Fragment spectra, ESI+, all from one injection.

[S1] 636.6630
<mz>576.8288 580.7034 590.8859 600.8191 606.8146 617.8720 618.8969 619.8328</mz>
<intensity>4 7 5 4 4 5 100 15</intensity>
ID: Ion formula probably C42H86NO2+. It comes off at 63.6 min.

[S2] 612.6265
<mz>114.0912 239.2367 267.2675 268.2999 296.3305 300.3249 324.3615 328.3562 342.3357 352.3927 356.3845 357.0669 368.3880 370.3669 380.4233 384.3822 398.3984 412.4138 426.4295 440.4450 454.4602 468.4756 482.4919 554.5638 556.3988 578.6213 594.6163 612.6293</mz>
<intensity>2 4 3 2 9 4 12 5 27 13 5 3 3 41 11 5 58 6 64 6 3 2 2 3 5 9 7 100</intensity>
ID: Ion formula probably C39H82NO3+. It comes off at 63.4 min.
Assigned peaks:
239.2367 C16H31O+
267.2675 C18H35O+
296.3305 C20H42N+
300.3249 C19H42NO+
324.3615 C22H46N+
328.3562 C21H46NO+
342.3357 C21H44NO2+
352.3927 C24H50N+
368.3880 C24H50NO+
370.3669 C23H48NO2+
380.4233 C26H54N+
384.3822 C24H50NO2+
398.3984 C25H52NO2+
412.4138 C26H54NO2+
426.4295 C27H56NO2+
440.4450 C28H58NO2+
454.4602 C29H60NO2+
594.6163 C39H80NO2+
612.6293 precursor

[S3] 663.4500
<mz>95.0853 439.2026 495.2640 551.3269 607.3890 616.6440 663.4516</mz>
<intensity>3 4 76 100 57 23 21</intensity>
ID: Likely Tris(2,4-di-tert-butylphenyl)phosphate, CC(C)(C)c1ccc(OP(=O)(Oc2ccc(C(C)(C)C)cc2C(C)(C)C)Oc2ccc(C(C)(C)C)cc2C(C)(C)C)c(C(C)(C)C)c1 (C42H63O4P, [M+H]+). Likely class: Organic phosphoric acids and derivatives. It comes off at 63.0 min.
Assigned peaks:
439.2026 C26H32O4P+
495.2640 C30H40O4P+
551.3269 C34H48O4P+
607.3890 C38H56O4P+
663.4516 precursor
Chance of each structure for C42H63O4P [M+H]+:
Tris(2,4-di-tert-butylphenyl)phosphate, CC(C)(C)c1ccc(OP(=O)(Oc2ccc(C(C)(C)C)cc2C(C)(C)C)Oc2ccc(C(C)(C)C)cc2C(C)(C)C)c(C(C)(C)C)c1 0.78
tris(3,5-ditert-butylphenyl) phosphate, CC(C)(C)c1cc(OP(=O)(Oc2cc(C(C)(C)C)cc(C(C)(C)C)c2)Oc2cc(C(C)(C)C)cc(C(C)(C)C)c2)cc(C(C)(C)C)c1 0.04
other 0.18

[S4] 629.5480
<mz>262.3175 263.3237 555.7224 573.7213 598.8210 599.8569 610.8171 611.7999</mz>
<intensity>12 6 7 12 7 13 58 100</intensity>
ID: Likely inorganic or metal-containing ion. A better scan would help confirm this. It comes off at 62.7 min.

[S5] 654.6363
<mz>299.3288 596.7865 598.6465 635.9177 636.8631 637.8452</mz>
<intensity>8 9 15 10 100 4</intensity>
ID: Ion formula probably C41H84NO4+. A better scan would help confirm this. It comes off at 63.1 min.

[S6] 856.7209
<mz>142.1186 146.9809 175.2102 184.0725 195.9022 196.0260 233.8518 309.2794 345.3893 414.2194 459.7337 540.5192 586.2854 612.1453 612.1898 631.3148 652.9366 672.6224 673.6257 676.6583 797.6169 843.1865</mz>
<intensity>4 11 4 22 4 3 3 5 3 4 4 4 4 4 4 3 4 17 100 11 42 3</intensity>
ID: Ion formula probably C49H99N3O6P+. This ion alone may not settle the call. It comes off at 62.8 min.
Assigned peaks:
309.2794 C20H37O2+

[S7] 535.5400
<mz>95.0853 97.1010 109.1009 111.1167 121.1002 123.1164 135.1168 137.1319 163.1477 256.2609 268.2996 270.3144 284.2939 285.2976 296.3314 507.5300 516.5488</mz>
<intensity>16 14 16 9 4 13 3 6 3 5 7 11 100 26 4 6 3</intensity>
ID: By mass alone: 137.1319 C10H17+, 123.1164 C9H15+, 111.1167 C8H15+, 109.1009 C8H13+, 97.1010 C7H13+, 95.0853 C7H11+. No confident formula. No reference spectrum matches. It comes off at 63.6 min.

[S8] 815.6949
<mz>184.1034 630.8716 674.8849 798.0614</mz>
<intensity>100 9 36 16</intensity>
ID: Ion formula probably C47H96N2O6P+. A better scan would help confirm this. Some main peaks are unassigned, so the spectrum may be mixed. It comes off at 63.3 min.

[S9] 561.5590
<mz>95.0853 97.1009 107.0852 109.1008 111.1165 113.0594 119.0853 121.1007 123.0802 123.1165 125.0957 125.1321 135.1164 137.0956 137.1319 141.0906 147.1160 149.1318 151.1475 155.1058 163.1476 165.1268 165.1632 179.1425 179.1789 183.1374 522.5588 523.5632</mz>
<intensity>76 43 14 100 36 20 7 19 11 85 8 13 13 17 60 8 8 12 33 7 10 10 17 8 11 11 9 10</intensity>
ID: Ion C38H73O2+, likely [M+H]+ of C38H72O2; structure open. It comes off at 63.6 min.
Assigned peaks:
95.0853 C7H11+
97.1009 C7H13+
107.0852 C8H11+
109.1008 C8H13+
111.1165 C8H15+
113.0594 C6H9O2+
119.0853 C9H11+
121.1007 C9H13+
123.0802 C8H11O+
123.1165 C9H15+
125.0957 C8H13O+
125.1321 C9H17+
135.1164 C10H15+
137.0956 C9H13O+
137.1319 C10H17+
141.0906 C8H13O2+
147.1160 C11H15+
149.1318 C11H17+
151.1475 C11H19+
155.1058 C9H15O2+
163.1476 C12H19+
165.1268 C11H17O+
165.1632 C12H21+
179.1425 C12H19O+
179.1789 C13H23+
183.1374 C11H19O2+

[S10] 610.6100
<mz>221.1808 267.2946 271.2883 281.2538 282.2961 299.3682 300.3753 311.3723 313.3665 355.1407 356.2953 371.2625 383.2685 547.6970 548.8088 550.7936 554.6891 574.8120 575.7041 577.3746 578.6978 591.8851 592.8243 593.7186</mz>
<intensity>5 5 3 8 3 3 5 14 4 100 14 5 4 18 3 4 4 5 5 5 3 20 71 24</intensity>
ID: Likely siloxane background ion. A better scan would help confirm this. It comes off at 63.7 min.

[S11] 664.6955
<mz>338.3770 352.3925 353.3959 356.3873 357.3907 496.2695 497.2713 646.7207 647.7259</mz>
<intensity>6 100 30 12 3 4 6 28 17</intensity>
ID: Ion formula probably C44H90NO2+. It comes off at 63.7 min.
Assigned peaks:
338.3770 C23H48N+
352.3925 C24H50N+
356.3873 C23H50NO+

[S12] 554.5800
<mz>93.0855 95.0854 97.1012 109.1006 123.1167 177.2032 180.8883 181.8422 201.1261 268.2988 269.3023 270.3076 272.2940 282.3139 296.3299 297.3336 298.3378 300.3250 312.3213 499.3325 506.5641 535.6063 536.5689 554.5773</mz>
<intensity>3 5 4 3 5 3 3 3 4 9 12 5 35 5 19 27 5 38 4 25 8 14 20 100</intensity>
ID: Precursor loses H2O to 536.5689. By mass alone: 123.1167 C9H15+, 109.1006 C8H13+, 97.1012 C7H13+, 95.0854 C7H11+. No confident formula. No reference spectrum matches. It comes off at 63.1 min.

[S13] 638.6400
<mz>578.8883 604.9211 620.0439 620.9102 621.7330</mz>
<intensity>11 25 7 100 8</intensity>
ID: Ion formula probably C41H84NO3+. A better scan would help confirm this. It comes off at 63.7 min.

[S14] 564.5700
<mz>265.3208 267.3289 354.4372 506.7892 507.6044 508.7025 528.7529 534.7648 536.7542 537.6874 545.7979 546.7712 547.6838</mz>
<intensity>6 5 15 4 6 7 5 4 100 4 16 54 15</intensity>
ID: The ion is C37H74NO2+. A better scan would help confirm this. It comes off at 62.9 min.

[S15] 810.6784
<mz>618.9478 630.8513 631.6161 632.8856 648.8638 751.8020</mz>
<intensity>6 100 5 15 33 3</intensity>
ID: The ion is C48H92NO8+. A better scan would help confirm this. Some main peaks are unassigned, so the spectrum may be mixed. It comes off at 63.4 min.

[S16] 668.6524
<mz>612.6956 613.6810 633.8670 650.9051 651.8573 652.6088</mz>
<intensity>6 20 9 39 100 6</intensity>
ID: The ion is C42H86NO4+. A better scan would help confirm this. Some main peaks are unassigned, so the spectrum may be mixed. It comes off at 63.0 min.

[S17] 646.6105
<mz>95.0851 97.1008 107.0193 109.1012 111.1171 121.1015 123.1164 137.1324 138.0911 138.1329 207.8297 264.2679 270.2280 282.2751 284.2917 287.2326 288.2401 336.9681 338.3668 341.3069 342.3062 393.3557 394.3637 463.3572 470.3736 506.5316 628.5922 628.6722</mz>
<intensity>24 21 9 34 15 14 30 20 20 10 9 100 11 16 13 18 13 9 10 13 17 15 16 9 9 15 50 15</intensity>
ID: Probably Cer 42:3;O2, C42H79NO3, as [M+H]+. It comes off at 62.7 min.
Assigned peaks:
95.0851 C7H11+
97.1008 C7H13+
109.1012 C8H13+
111.1171 C8H15+
121.1015 C9H13+
123.1164 C9H15+
137.1324 C10H17+
138.0911 C8H12NO+
264.2679 C18H34N+
341.3069 C24H39N+•
506.5316 C34H68NO+

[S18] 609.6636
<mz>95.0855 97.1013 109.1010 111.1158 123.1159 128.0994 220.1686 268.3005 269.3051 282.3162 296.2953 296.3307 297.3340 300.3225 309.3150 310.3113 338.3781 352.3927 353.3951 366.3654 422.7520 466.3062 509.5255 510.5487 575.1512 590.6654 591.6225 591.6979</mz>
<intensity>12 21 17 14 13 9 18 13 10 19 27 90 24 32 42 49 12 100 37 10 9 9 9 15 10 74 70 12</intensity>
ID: By mass alone: 111.1158 C8H15+, 109.1010 C8H13+, 97.1013 C7H13+, 95.0855 C7H11+. No confident formula. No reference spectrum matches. It comes off at 63.7 min.

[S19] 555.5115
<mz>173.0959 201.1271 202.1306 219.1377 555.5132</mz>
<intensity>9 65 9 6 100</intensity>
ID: Formula candidates: C38H67O2+ (score 0.88, explains 75%). Under C38H67O2+: main product ions: 219.1377 C14H19O2+, 201.1271 C14H17O+, 173.0959 C12H13O+. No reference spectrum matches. It comes off at 63.5 min.

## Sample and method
Source: Homo sapiens
Acquired on: LTQ Orbitrap Velos
Method: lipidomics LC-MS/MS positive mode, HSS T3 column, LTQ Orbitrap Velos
Treatment: icMERS-CoV infection
Material: primary human airway epithelial cells
Time: 24 h
Study: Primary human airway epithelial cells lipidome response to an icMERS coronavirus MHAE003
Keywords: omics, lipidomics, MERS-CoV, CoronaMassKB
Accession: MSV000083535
